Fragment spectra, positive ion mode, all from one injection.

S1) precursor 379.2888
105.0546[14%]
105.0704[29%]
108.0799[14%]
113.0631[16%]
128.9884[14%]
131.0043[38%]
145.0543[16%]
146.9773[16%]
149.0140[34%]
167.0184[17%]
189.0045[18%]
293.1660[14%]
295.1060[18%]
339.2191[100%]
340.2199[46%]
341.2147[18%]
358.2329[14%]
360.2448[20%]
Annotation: Best ion formula, uncertain: C23H39O4+. A better scan would help confirm this. It comes off at 651 s.

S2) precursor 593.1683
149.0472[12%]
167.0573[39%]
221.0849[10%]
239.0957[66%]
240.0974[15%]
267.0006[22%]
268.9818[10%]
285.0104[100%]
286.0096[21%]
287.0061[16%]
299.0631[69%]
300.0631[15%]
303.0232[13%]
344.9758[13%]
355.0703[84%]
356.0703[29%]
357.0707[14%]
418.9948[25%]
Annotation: Reads as siloxane background ion. Confidence 0.95. It comes off at 795 s.

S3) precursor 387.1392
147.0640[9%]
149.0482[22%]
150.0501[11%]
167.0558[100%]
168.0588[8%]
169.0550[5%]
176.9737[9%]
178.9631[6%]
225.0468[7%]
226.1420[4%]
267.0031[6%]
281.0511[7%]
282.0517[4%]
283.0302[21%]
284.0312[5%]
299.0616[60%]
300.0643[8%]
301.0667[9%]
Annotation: Reads as siloxane background ion. Confidence 0.95. It comes off at 734 s.

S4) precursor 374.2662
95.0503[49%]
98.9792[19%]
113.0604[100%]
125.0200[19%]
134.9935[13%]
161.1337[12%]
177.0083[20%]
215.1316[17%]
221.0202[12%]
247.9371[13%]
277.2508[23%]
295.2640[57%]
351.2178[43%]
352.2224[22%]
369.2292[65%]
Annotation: Best ion formula, uncertain: C23H36NO3+. This ion alone may not settle the call. It comes off at 672 s.

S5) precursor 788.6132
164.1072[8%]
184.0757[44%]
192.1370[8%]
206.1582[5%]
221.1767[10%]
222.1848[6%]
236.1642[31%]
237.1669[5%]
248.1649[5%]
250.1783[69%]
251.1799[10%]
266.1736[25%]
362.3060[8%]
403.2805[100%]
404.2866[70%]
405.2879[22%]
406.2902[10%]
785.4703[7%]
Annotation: A weak lead: PC 36:1, C44H86NO8P, [M+H]+. A better scan would help confirm this. Confidence 0.69. It comes off at 694 s.
Fragment ions: 362.3060 C23H40NO2+; 266.1736 C15H24NO3+; 250.1783 C15H24NO2+; 248.1649 C15H22NO2+; 236.1642 C14H22NO2+; 222.1848 C14H24NO+; 192.1370 C12H18NO+; 184.0757 C12H10NO+; 164.1072 C10H14NO+

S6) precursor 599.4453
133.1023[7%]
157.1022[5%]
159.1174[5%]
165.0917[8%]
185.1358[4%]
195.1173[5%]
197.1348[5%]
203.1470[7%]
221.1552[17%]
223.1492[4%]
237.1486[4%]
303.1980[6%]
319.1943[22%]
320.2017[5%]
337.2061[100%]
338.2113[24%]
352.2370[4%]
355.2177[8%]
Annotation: The ion is C36H64KO4+. This ion alone may not settle the call. Much of the strong signal is not assigned to this ion. It comes off at 650 s.

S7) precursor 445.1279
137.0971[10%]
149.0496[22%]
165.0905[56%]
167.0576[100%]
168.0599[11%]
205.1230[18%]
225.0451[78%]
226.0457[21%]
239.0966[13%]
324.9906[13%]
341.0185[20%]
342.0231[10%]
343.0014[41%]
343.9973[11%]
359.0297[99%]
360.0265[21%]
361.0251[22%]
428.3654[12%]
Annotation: Reads as siloxane background ion. Confidence 0.95. It comes off at 795 s.

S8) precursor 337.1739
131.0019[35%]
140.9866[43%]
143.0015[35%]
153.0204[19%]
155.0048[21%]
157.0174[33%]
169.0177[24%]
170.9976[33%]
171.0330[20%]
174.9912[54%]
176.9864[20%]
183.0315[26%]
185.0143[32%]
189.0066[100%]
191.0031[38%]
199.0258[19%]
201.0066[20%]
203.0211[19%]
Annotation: Reads as metal adduct ion. A better scan would help confirm this. Confidence 0.63. It comes off at 649 s.

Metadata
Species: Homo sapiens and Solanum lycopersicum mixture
MS platform: maXis
Preparation in this study: Extraction in 70/30 MeOH/water, Oasis HLB SPE, resuspension with amitriptyline internal standard. UHPLC on Kinetex C18 or C18 polar columns, Maxis II qTOF, positive mode, triplicate injections.
Extract: 70/30 methanol/water, SPE Oasis HLB
Material: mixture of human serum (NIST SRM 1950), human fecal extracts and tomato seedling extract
Serum percent: 0
Title: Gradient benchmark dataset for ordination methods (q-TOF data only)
